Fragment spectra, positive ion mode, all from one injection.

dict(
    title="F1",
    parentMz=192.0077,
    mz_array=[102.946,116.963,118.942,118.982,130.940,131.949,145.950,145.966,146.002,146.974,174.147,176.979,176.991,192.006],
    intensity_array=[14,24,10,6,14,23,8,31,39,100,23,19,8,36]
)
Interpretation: Reads as inorganic or metal-containing ion. Retention time: 81 s.

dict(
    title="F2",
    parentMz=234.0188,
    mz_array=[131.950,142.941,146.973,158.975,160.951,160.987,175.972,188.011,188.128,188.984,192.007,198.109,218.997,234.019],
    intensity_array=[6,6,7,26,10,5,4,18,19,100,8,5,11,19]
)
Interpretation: Reads as inorganic or metal-containing ion. Retention time: 82 s.

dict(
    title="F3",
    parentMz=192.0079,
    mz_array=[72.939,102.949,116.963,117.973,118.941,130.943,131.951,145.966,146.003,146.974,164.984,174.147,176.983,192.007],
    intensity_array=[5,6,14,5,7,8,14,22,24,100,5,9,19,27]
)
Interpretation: Reads as inorganic or metal-containing ion. Retention time: 89 s.

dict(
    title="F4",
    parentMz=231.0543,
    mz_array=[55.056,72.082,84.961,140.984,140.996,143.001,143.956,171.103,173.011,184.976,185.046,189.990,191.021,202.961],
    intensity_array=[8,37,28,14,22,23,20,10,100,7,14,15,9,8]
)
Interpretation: Low-mass fragments fit 72.082 C4H10N+, 55.056 C4H7+. Retention time: 547 s.

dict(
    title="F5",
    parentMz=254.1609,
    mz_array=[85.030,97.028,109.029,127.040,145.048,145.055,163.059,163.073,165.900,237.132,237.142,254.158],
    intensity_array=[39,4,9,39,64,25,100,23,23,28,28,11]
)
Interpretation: Tentative composition C10H24NO6+. Some main peaks are unassigned, so the spectrum may be mixed. Retention time: 557 s.

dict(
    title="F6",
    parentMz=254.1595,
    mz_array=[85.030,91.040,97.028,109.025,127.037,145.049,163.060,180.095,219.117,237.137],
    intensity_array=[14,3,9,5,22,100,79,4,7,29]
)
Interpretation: Tentative composition C10H24NO6+. Some main peaks are unassigned, so the spectrum may be mixed. Retention time: 563 s.

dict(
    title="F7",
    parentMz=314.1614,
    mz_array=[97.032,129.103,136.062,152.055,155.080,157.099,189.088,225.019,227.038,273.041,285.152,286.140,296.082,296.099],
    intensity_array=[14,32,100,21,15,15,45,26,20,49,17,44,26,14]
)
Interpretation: Unassigned. Retention time: 585 s.

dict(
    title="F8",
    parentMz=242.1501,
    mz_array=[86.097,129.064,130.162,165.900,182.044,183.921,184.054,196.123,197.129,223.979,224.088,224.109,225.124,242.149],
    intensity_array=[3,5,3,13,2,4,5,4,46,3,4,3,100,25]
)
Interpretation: Precursor loses NH3 to 225.124, CH3NO to 197.129. Candidate ion formulas, none certain: C11H20N3O3+ (46% of fragment height). Top candidate: [M+H]+ of C11H19N3O3. If C11H20N3O3+: fragment formulas: 225.124 C11H17N2O3+, 197.129 C10H17N2O2+. Retention time: 587 s.

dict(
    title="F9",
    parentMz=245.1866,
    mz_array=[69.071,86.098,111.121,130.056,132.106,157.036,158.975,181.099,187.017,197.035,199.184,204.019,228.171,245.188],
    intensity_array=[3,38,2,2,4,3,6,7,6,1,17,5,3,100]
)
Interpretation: Ion formula C12H25N2O3+; adduct and structure open. A better scan would help confirm this. Retention time: 592 s.

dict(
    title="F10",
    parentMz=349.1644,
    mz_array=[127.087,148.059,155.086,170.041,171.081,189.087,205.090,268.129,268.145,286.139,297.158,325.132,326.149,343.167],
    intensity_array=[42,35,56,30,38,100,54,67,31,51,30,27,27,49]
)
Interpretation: Not annotated. Retention time: 595 s.

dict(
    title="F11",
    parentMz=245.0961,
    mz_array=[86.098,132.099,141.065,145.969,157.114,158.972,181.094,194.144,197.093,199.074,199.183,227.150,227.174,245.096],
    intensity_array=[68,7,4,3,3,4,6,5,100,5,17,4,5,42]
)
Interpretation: Ion C10H17N2O3S+, likely [M+H]+ of C10H16N2O3S; structure open. A better scan would help confirm this. Retention time: 603 s.
Possible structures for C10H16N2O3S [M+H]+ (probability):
35% CSCCC1NC(=O)C2CC(O)CN2C1=O
5% CSCCC1N=C(O)C2CCC(O)N2C1=O (in silico)
3% CSCCC1NC(=O)C2C(O)CCN2C1=O (in silico)
57% other
Peak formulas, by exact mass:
86.098 C5H12N+
141.065 C6H9N2O2+
197.093 C9H13N2O3+ (loss of CH4S)
245.096 precursor

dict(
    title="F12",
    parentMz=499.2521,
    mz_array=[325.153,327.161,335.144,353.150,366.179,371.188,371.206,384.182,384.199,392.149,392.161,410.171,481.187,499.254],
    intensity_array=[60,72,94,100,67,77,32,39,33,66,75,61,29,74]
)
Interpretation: Unknown. Retention time: 603 s.

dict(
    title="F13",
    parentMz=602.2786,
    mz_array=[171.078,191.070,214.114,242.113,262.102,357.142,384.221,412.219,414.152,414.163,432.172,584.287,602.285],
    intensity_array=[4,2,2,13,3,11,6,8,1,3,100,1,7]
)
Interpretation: Ion C24H40N7O11+, likely [M+H]+ of C24H39N7O11; structure open. A better scan would help confirm this. Retention time: 604 s.

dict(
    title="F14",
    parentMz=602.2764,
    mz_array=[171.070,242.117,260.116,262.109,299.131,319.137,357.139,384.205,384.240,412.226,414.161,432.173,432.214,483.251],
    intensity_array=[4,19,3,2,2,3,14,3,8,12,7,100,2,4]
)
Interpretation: Ion C24H40N7O11+, likely [M+H]+ of C24H39N7O11; structure open. A better scan would help confirm this. Retention time: 607 s.

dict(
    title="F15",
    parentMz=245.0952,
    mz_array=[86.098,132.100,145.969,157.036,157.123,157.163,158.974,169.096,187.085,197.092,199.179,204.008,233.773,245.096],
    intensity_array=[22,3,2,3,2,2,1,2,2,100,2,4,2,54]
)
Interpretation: Ion C10H17N2O3S+, likely [M+H]+ of C10H16N2O3S; structure open. Likely class: Carboxylic acids and derivatives. A better scan would help confirm this. Retention time: 612 s.
Possible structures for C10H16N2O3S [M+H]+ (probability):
39% CSCCC1NC(=O)C2CC(O)CN2C1=O
6% CSCCC1N=C(O)C2CCC(O)N2C1=O (in silico)
3% CSCCC1NC(=O)C2C(O)CCN2C1=O (in silico)
52% other
Peak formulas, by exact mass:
86.098 C5H12N+
197.092 C9H13N2O3+ (loss of CH4S)
245.096 precursor

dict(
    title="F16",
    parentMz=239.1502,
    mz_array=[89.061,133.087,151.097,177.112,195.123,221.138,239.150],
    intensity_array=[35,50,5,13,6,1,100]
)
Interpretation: [M+H]+ of C10H22O6, probably pentaethylene glycol, OCCOCCOCCOCCOCCO. Likely class: Organooxygen compounds. Retention time: 615 s.
Possible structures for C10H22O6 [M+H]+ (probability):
89% pentaethylene glycol, OCCOCCOCCOCCOCCO
11% other
Peak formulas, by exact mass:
89.061 C4H9O2+
133.087 C6H13O3+
151.097 C6H15O4+ (loss of C4H8O2)
177.112 C8H17O4+ (loss of C2H6O2)
195.123 C8H19O5+ (loss of C2H4O)
239.150 precursor

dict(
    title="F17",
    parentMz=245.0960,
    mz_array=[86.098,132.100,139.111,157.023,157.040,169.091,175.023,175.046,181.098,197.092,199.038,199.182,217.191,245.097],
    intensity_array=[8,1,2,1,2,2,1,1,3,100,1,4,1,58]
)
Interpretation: Ion C10H17N2O3S+, likely [M+H]+ of C10H16N2O3S; structure open. Likely class: Carboxylic acids and derivatives. A better scan would help confirm this. Retention time: 622 s.
Possible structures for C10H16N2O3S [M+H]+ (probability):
35% CSCCC1NC(=O)C2CC(O)CN2C1=O
5% CSCCC1N=C(O)C2CCC(O)N2C1=O (in silico)
3% CSCCC1NC(=O)C2C(O)CCN2C1=O (in silico)
57% other
Peak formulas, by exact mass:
86.098 C5H12N+
197.092 C9H13N2O3+ (loss of CH4S)
245.097 precursor

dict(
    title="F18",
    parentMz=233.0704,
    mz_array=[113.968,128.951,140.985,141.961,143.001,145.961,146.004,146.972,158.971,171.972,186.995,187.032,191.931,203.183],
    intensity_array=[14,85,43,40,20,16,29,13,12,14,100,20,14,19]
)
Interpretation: Reads as iron adduct ion (FeC8H19NO3+). Retention time: 631 s.

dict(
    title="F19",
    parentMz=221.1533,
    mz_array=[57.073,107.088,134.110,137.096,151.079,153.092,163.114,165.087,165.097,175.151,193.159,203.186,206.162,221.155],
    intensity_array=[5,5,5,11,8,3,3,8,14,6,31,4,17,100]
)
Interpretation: Tentative composition C14H21O2+. A better scan would help confirm this. Retention time: 633 s.
Possible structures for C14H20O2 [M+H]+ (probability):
12% 3-[(2E)-3,7-dimethylocta-2,6-dienyl]-3H-furan-2-one, CC(C)=CCCC(C)=CCC1C=COC1=O
3% 3-(3-methyl-1-adamantyl)prop-2-enoic acid, CC12CC3CC(C1)CC(C=CC(=O)O)(C3)C2
3% 2-ethylidene-4,8-dimethyldeca-4,7,9-trienoic acid, C=CC(C)=CCC=C(C)CC(=CC)C(=O)O
82% other
Peak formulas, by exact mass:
107.088 C8H11+
137.096 C9H13O+ (loss of C5H8O)
153.092 C9H13O2+ (loss of C5H8)
163.114 C11H15O+ (loss of C3H6O)
175.151 C13H19+ (loss of CH2O2)
193.159 C13H21O+ (loss of CO)
221.155 precursor

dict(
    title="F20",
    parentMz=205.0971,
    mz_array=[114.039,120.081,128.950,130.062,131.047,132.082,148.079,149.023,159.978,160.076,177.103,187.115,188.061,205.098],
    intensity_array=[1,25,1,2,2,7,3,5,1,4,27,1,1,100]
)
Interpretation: [M+H]+ of C11H12N2O2; a weak lead is O=C1CNC(=O)C(Cc2ccccc2)N1 or something close to it. Likely class: Carboxylic acids and derivatives. Retention time: 634 s.
Possible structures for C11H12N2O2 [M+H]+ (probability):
55% O=C1CNC(=O)C(Cc2ccccc2)N1
45% other
Peak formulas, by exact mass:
120.081 C8H10N+ (loss of C3H3NO2)
132.082 C9H10N+ (loss of C2H3NO2)
160.076 C10H10NO+ (loss of CH3NO)
177.103 C10H13N2O+ (loss of CO)
205.098 precursor

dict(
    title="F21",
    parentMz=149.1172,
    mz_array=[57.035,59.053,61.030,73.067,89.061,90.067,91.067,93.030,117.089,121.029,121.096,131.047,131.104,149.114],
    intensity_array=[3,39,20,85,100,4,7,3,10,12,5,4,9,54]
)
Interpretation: Ion C7H17O3+, likely [M+H]+ of C7H16O3; structure open. Likely class: Organooxygen compounds. Retention time: 646 s.
Peak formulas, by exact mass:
61.030 C2H5O2+ (loss of C5H12O)
73.067 C4H9O+ (loss of C3H8O2)
89.061 C4H9O2+ (loss of C3H8O)

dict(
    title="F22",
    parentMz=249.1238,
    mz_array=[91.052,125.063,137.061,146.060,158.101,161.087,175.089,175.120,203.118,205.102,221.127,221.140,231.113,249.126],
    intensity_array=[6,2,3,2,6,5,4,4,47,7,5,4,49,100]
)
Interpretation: Reads as calcium adduct ion (CaC9H23NO4+). Retention time: 648 s.

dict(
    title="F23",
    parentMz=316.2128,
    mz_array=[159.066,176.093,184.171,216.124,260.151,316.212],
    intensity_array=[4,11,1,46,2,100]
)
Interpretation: Tentatively COC(=O)CCC(=O)OCCN1C(C)(C)CC(O)CC1(C)C (C16H29NO5, [M+H]+). Retention time: 658 s.
Possible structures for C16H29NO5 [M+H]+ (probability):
64% COC(=O)CCC(=O)OCCN1C(C)(C)CC(O)CC1(C)C
6% C=C(CC(=O)OC)OOCCN1C(C)(C)CC(O)CC1(C)C
3% COC(=O)CCC(=O)OCCN1C(C)(C)CCC(O)C1(C)C
27% other
Peak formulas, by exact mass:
159.066 C7H11O4+
176.093 C7H14NO4+
216.124 C10H18NO4+
260.151 C12H22NO5+ (loss of C4H8)
316.212 precursor

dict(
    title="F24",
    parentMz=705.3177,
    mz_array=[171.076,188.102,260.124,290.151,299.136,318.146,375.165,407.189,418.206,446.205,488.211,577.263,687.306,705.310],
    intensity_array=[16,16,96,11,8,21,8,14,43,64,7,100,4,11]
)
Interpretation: Candidate ion formulas, none certain: C30H49N4O15+ (100% of fragment height); C42H45N2O8+ (95% of fragment height). Retention time: 683 s.

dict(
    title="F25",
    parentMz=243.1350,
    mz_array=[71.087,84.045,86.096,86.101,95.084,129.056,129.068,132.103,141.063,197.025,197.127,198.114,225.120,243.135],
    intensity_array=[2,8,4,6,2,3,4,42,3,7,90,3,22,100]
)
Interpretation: Tentative composition C11H19N2O4+. A better scan would help confirm this. Retention time: 698 s.

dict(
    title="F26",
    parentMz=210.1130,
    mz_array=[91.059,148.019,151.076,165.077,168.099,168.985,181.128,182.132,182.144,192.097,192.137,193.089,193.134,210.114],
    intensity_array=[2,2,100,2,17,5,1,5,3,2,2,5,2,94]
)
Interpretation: Tentative composition C11H16NO3+. A better scan would help confirm this. Retention time: 702 s.
Peak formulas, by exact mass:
151.076 C9H11O2+ (loss of C2H5NO)
210.114 precursor

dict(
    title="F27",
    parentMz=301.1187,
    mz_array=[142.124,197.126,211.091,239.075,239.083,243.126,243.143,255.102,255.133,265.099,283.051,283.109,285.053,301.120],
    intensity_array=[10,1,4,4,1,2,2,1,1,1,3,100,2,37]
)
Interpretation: Tentatively 3,4,5-trihydroxy-1-(9H-pyrido[3,4-b]indol-1-yl)pentan-1-one, O=C(CC(O)C(O)CO)c1nccc2c1[nH]c1ccccc12 (C16H16N2O4, [M+H]+). Likely class: Harmala alkaloids. Retention time: 702 s.
Possible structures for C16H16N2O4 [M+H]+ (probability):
59% 3,4,5-trihydroxy-1-(9H-pyrido[3,4-b]indol-1-yl)pentan-1-one, O=C(CC(O)C(O)CO)c1nccc2c1[nH]c1ccccc12
3% 3,4,5-trihydroxy-2-(9H-pyrido[3,4-b]indol-1-yl)pentanal, O=CC(c1nccc2c1[nH]c1ccccc12)C(O)C(O)CO
38% other
Peak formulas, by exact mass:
283.109 C16H15N2O3+ (loss of H2O)
301.120 precursor

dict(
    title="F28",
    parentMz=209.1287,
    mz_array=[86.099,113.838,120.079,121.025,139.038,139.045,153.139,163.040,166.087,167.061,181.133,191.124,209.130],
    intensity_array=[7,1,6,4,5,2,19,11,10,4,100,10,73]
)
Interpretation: Tentative composition C11H17N2O2+. Retention time: 716 s.
Peak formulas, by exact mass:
153.139 C9H17N2+ (loss of C2O2)
166.087 C9H12NO2+ (loss of C2H5N)
181.133 C10H17N2O+ (loss of CO)
209.130 precursor

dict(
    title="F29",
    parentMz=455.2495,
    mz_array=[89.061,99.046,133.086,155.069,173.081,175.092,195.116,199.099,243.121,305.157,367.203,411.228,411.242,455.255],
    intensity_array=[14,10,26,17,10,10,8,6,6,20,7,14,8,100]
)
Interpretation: Tentative composition C20H39O11+. A better scan would help confirm this. Retention time: 731 s.

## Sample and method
Acquired on: TripleTOF 5600
Run type: pooled QC
Method: TripleTOF 5600+ positive, Phenyl-Hexyl nanoLC
Title: Untargeted Metabolomics of cell-free extracts from Aspergillus sydowii grown under low- and high-salt conditions
Tags: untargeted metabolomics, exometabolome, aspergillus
